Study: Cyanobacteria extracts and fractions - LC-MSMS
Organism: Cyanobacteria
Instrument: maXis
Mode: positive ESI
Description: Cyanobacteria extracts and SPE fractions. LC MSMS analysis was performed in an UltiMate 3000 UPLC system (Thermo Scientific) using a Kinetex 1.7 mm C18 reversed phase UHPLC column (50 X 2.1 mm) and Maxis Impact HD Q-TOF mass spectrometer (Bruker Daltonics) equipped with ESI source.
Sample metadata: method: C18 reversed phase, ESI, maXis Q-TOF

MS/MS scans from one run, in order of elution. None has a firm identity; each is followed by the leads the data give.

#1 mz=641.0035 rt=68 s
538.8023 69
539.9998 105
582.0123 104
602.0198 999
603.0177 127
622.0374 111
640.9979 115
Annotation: No annotation.

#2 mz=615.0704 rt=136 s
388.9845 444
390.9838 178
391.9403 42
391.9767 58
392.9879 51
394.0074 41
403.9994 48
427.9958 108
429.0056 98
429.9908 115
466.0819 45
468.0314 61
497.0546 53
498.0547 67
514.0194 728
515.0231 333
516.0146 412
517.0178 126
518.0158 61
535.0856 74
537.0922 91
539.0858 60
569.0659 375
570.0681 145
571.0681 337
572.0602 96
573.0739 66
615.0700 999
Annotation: Losses from the precursor: HNCO to 572.0602, CH2O2 to 569.0659.

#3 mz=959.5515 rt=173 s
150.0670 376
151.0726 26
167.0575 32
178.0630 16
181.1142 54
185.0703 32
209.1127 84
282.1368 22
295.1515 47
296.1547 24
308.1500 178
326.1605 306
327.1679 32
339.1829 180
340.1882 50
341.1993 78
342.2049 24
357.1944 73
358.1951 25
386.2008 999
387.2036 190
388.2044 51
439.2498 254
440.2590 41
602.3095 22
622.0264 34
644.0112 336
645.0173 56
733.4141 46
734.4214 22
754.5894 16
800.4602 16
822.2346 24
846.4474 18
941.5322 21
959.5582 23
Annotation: Ion formula probably C47H75N8O13+. (p = 0.53).
Peaks: 150.0670: C7H8N3O+

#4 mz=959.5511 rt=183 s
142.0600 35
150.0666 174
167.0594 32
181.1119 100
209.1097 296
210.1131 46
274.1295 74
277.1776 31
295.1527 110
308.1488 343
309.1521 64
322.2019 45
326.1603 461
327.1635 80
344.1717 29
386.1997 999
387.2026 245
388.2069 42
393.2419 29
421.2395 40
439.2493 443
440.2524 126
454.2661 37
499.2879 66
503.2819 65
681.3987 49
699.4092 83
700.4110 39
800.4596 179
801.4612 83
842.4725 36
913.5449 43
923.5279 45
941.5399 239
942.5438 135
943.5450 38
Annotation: Ion formula probably C47H75N8O13+. (p = 0.53).
Peaks: 150.0666: C7H8N3O+; 913.5449: C46H73N8O11+ (loss of CH2O2); 923.5279: C47H71N8O11+ (loss of 2 H2O); 941.5399: C47H73N8O12+ (loss of H2O)

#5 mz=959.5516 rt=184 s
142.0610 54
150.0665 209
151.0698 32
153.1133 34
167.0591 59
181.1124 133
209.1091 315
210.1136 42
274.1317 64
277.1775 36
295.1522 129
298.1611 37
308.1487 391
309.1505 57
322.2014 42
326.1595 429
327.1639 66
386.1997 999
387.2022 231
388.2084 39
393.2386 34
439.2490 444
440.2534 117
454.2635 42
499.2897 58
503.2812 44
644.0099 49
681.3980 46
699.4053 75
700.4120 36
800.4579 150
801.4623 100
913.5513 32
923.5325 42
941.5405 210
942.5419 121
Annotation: Ion formula probably C47H75N8O13+. (p = 0.53).
Peaks: 142.0610: C5H8N3O2+; 150.0665: C7H8N3O+; 167.0591: C11H7N2+; 923.5325: C47H71N8O11+ (loss of 2 H2O); 941.5405: C47H73N8O12+ (loss of H2O)

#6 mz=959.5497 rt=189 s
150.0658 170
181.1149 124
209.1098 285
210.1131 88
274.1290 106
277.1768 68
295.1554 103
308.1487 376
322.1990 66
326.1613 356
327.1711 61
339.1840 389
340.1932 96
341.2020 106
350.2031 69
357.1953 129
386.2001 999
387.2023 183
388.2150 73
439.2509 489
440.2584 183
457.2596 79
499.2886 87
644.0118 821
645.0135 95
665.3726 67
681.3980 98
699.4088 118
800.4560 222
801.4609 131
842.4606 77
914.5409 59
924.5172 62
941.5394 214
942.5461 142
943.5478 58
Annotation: Ion formula probably C47H75N8O13+. (p = 0.53).
Peaks: 150.0658: C7H8N3O+; 350.2031: C13H28N5O6+; 924.5172: C47H70N7O12+ (loss of H2O + NH3); 941.5394: C47H73N8O12+ (loss of H2O)

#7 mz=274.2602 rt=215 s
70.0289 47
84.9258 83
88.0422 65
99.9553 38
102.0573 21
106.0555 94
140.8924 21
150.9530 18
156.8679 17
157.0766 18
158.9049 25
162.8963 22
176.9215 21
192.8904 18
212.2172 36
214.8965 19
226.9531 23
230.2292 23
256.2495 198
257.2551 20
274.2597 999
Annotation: Losses from the precursor: H2O to 256.2495.

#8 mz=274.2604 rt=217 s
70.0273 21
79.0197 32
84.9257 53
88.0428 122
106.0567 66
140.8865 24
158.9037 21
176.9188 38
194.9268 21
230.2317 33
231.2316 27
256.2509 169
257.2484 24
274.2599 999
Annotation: Losses from the precursor: H2O to 256.2509.

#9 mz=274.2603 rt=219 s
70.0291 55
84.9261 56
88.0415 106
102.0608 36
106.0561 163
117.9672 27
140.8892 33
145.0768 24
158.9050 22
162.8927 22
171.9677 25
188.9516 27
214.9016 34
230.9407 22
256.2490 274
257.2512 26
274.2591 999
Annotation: Losses from the precursor: H2O to 256.2490.

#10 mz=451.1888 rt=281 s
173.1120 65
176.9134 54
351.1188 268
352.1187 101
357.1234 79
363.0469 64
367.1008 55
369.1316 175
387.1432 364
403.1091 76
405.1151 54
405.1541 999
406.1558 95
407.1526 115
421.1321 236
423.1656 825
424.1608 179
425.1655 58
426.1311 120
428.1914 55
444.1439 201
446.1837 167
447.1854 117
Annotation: Ranked ion formulas (unconfirmed): C25H27N2O6+ 0.08.

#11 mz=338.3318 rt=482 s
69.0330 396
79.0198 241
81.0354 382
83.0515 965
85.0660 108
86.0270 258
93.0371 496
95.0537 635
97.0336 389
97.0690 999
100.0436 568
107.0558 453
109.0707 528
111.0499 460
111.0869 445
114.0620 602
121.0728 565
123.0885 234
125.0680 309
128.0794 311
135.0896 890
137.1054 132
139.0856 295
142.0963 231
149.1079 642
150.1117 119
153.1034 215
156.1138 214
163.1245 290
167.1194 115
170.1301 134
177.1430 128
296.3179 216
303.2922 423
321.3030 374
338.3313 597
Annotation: Losses from the precursor: NH3 to 321.3030, H2O + NH3 to 303.2922, C2H2O to 296.3179.

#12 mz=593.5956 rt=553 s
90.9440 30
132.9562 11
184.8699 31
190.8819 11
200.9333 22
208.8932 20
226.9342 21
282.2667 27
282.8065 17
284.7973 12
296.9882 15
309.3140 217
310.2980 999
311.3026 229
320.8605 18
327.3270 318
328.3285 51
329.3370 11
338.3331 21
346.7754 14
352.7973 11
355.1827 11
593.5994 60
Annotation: Ranked ion formulas (unconfirmed): C38H77N2O2+ 0.21.

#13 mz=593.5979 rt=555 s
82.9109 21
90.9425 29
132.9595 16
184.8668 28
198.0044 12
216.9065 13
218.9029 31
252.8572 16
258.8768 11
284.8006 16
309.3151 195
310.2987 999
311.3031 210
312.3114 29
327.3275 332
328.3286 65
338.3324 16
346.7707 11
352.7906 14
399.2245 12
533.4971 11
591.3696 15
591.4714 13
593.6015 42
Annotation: Ranked ion formulas (unconfirmed): C38H77N2O2+ 0.52. The first would be C38H76N2O2 as [M+H]+. Under C38H77N2O2+: main product ions: 327.3275 C21H43O2+, 309.3151 C21H41O+.

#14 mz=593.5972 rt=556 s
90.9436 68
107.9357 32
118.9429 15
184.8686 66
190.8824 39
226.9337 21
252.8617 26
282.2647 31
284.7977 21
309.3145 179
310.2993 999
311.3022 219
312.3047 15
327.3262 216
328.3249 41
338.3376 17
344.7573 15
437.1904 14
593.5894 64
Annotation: Ranked ion formulas (unconfirmed): C38H77N2O2+ 0.59. The first would be C38H76N2O2 as [M+H]+. Under C38H77N2O2+: fragment formulas: 327.3262 C21H43O2+, 309.3145 C21H41O+.

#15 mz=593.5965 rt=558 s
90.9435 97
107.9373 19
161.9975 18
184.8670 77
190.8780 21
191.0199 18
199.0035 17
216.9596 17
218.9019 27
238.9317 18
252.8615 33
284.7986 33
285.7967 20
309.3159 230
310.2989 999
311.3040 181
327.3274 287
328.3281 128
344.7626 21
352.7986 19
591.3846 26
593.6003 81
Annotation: Ranked ion formulas (unconfirmed): C38H77N2O2+ 0.41.

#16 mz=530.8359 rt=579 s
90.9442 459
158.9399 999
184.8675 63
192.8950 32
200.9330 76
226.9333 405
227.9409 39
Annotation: Reads as inorganic or metal-containing ion. (p = 0.80)
